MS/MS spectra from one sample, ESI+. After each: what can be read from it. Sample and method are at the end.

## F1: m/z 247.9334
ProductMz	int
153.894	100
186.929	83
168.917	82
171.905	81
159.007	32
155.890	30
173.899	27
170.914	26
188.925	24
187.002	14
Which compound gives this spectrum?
Likely inorganic or metal-containing ion. Estimated probability 0.80. Retention time: 721 s.

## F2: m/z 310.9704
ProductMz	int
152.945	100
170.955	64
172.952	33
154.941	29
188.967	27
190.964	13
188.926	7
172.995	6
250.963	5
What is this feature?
Likely inorganic or metal-containing ion. Estimated probability 0.80. Retention time: 715 s.

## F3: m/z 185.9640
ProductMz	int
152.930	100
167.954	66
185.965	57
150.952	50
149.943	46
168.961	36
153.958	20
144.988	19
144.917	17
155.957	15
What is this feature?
Likely inorganic or metal-containing ion. Estimated probability 0.80. Retention time: 683 s.

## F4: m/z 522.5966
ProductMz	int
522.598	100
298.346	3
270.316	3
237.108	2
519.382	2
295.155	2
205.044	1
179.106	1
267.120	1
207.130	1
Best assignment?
Ion formula C36H76N+; adduct and structure open. Retention time: 663 s.

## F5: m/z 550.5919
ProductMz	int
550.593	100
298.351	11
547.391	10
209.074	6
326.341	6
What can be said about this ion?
Best ion formula, uncertain: C37H76NO+. Retention time: 581 s.

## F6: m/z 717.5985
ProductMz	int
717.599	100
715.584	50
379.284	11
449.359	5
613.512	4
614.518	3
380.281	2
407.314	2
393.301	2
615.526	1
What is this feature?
Best ion formula, uncertain: C43H82NaO6+. This scan alone may not settle the call. Retention time: 553 s.

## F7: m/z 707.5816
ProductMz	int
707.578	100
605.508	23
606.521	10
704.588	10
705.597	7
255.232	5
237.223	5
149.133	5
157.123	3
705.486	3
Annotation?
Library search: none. No confident formula. By mass alone: 157.123 C9H17O2+, 149.133 C11H17+. Retention time: 553 s.

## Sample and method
Mass spectrometer: maXis
Material: synthetic acyl ester mixture with fatty acid C5:0
Run type: standard
Method: LC-MS/MS, maXis Q-ToF, positive mode
Title: Synthetic mixtures of acyl esters
Tags: acyl esters, lipid
